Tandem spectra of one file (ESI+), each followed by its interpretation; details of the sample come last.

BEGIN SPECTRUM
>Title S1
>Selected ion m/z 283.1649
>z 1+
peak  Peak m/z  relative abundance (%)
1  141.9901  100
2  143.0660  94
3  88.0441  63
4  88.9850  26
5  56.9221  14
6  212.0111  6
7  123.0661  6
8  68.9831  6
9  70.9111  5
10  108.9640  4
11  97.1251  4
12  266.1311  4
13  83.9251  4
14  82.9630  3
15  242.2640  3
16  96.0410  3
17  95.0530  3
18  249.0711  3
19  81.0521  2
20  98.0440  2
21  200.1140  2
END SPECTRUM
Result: Tentative composition C14H23N2O4+. This scan alone may not settle the call. Some main peaks are unassigned, so the spectrum may be mixed. It comes off at 40.4 min.

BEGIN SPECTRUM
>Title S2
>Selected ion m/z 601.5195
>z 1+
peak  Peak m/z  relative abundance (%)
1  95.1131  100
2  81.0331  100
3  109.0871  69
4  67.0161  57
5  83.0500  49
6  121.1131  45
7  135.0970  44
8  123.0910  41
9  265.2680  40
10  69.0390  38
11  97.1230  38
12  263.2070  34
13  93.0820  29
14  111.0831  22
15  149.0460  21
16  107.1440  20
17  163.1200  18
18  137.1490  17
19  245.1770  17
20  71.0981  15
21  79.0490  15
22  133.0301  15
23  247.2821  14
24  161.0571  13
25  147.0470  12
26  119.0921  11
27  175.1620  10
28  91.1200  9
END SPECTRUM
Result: Tentative composition C39H69O4+. This scan alone may not settle the call. It comes off at 40.4 min.

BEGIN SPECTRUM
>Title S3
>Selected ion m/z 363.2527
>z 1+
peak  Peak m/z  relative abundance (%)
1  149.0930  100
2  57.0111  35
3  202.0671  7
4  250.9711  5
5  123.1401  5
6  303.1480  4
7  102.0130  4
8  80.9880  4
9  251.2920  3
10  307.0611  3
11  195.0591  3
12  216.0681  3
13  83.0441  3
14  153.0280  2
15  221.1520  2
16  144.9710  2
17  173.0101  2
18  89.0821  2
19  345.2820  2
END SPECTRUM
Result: Tentative composition C22H35O4+. Some main peaks are unassigned, so the spectrum may be mixed. It comes off at 40.4 min.

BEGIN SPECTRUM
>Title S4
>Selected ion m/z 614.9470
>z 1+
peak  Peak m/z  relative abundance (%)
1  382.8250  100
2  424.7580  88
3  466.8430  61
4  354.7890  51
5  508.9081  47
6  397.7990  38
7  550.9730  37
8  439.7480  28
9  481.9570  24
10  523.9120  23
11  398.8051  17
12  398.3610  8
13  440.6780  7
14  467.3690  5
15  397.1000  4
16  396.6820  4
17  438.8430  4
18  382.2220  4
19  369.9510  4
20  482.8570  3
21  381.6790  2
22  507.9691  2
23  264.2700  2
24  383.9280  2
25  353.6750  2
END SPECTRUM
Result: Likely inorganic or metal-containing ion. It comes off at 40.4 min.

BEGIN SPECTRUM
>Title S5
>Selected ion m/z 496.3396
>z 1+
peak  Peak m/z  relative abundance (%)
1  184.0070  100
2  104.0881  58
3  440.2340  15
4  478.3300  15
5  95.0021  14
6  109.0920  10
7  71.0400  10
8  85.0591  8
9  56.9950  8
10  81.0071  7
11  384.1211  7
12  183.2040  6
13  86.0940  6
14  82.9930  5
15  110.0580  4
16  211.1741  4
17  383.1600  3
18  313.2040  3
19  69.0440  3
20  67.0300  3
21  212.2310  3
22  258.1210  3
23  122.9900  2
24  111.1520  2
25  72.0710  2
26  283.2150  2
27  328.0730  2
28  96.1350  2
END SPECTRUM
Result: Tentative composition C24H51NO7P+. It comes off at 40.4 min.

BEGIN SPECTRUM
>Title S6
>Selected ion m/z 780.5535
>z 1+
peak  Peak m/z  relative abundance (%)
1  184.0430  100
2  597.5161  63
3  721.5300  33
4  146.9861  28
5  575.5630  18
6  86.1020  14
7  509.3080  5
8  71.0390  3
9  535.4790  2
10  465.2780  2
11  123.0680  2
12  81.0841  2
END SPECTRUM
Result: A weak lead: PC 36:5, C44H78NO8P, [M+H]+. This scan alone may not settle the call. It comes off at 40.4 min.

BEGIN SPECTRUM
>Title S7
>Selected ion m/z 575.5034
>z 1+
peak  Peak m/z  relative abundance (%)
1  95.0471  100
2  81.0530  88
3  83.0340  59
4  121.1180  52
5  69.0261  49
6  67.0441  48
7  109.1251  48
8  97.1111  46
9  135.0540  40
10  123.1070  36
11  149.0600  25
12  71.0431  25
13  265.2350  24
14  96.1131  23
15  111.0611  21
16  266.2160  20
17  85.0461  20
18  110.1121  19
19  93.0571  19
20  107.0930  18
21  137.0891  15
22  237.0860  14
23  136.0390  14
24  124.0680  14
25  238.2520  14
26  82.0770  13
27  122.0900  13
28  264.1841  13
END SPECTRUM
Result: The ion is C37H67O4+. This scan alone may not settle the call. Some main peaks are unassigned, so the spectrum may be mixed. It comes off at 40.4 min.

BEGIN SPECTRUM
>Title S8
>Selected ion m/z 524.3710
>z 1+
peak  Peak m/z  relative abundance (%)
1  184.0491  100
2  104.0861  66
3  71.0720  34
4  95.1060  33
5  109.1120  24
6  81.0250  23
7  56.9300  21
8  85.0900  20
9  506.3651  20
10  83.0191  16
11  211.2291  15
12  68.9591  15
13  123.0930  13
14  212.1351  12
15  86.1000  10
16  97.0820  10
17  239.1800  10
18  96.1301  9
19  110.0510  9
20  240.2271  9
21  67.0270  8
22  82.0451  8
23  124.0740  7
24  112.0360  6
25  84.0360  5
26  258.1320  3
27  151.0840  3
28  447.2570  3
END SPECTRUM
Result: Tentative composition C26H55NO7P+. It comes off at 40.4 min.

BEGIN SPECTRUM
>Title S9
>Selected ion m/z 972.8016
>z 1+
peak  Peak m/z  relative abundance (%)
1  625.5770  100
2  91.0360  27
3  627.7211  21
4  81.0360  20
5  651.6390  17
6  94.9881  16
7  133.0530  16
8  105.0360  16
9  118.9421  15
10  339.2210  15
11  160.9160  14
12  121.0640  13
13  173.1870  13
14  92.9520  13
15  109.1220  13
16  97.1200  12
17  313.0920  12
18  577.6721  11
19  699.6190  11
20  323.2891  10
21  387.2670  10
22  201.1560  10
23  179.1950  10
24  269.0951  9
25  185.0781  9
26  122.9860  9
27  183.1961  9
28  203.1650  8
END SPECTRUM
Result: Tentative composition C63H106NO6+. It comes off at 40.4 min.

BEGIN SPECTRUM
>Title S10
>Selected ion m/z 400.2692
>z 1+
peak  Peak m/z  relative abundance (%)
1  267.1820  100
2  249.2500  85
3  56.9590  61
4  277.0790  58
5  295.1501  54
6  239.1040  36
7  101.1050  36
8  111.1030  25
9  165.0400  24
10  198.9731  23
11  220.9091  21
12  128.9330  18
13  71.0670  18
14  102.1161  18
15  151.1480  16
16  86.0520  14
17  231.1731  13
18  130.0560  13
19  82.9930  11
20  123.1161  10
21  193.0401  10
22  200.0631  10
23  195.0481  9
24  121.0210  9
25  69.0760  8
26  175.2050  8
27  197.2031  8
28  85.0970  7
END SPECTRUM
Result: Tentative composition C21H38NO6+. Some main peaks are unassigned, so the spectrum may be mixed. It comes off at 40.4 min.

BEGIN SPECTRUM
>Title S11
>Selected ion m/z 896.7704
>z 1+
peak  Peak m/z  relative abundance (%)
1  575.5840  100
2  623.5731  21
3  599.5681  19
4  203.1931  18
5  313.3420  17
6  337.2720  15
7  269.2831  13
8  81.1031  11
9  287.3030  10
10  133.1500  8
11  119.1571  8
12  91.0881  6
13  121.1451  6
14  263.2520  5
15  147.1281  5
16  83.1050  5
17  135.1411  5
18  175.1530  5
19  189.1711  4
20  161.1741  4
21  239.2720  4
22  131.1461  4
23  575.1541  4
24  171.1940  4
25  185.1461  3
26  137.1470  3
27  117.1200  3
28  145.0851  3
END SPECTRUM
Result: Tentative composition C57H102NO6+. It comes off at 40.4 min.

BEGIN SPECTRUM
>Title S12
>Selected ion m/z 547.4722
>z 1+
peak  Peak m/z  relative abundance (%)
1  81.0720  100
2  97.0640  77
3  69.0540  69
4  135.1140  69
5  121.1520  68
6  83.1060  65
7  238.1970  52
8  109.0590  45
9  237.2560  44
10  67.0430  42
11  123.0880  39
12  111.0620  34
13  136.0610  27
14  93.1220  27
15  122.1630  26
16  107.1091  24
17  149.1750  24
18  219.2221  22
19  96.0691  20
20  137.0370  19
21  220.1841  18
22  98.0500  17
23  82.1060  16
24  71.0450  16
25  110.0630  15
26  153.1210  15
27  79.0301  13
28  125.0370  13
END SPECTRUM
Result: The ion is C35H63O4+. This scan alone may not settle the call. Some main peaks are unassigned, so the spectrum may be mixed. It comes off at 40.4 min.

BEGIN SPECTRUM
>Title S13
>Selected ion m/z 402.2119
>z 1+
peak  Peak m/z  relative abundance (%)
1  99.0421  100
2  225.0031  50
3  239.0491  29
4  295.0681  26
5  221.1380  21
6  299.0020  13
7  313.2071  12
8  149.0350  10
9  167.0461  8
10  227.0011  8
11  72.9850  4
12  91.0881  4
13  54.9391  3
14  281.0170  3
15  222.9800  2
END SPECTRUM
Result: Likely siloxane background ion. This scan alone may not settle the call. It comes off at 40.4 min.

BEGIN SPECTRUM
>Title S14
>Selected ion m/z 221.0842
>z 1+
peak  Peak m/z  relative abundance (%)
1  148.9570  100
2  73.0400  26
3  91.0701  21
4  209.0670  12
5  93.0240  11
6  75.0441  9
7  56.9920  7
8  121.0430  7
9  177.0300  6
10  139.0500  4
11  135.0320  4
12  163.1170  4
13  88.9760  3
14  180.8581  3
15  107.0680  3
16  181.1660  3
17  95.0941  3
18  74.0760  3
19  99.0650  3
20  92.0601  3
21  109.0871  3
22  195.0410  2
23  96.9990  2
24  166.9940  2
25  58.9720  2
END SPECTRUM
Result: Unassigned. It comes off at 40.4 min.

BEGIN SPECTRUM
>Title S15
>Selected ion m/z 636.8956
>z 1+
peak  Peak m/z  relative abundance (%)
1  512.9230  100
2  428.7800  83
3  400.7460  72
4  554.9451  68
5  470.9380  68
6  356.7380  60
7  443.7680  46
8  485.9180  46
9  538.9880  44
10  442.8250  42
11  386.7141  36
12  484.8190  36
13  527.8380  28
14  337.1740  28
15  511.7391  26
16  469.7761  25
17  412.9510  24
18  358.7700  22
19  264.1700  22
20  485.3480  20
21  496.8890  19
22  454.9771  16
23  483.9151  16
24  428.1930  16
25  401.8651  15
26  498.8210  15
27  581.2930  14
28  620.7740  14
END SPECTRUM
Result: Likely inorganic or metal-containing ion. It comes off at 40.4 min.

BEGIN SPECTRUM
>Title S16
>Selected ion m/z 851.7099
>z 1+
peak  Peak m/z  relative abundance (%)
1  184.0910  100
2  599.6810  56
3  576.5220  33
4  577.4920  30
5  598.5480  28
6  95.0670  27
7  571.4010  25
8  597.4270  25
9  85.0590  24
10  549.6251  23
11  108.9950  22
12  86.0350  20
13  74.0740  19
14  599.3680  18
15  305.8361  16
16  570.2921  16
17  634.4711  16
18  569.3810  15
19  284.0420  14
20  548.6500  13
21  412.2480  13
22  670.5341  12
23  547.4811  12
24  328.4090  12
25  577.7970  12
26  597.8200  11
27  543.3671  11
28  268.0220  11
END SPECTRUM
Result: The ion is C53H96NaO6+. This scan alone may not settle the call. Some main peaks are unassigned, so the spectrum may be mixed. It comes off at 40.4 min.

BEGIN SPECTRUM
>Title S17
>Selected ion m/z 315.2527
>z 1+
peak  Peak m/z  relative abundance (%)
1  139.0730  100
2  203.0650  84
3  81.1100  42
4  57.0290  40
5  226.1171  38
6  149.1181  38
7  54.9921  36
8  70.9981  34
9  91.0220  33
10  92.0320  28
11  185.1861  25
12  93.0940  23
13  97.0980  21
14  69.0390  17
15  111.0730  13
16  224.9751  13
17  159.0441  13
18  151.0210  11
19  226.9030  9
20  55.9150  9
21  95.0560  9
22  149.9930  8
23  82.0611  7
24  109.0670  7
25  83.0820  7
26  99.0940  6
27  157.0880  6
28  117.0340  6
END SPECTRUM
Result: The ion is C18H35O4+. This scan alone may not settle the call. Some main peaks are unassigned, so the spectrum may be mixed. It comes off at 40.4 min.

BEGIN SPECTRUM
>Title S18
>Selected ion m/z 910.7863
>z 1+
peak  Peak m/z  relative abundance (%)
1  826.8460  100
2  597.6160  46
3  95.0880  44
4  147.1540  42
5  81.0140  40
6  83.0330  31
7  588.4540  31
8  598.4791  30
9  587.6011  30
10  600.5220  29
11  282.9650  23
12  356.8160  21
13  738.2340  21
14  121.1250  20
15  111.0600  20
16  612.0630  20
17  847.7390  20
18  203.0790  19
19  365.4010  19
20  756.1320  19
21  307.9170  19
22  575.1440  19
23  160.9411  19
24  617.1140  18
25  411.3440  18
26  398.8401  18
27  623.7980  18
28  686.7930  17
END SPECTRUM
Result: Tentative composition C58H104NO6+. Some main peaks are unassigned, so the spectrum may be mixed. It comes off at 40.4 min.

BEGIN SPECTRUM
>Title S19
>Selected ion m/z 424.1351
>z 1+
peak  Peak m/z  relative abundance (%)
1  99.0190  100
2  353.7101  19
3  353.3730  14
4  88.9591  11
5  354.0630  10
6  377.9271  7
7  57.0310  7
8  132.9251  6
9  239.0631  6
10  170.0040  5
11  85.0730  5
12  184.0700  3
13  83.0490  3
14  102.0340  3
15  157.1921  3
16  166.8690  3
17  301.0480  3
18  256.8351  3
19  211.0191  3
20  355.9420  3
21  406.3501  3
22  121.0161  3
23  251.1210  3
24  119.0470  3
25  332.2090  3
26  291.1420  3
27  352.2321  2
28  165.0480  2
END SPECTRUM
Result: Formula candidates: C18H22N3O9+ (36% of fragment height). It comes off at 40.4 min.

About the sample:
Source: Homo sapiens
Mass spectrometer: Orbitrap Eclipse
Material: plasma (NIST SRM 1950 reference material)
Method: MS/MS in quadrupole linear ion trap
Title: Maximizing MS/MS Acquisition for Lipidomics Using Capillary Separation and Orbitrap Tribrid Mass Spectrometer
Keywords: lipidomics, nanoLC, tribrid instrument
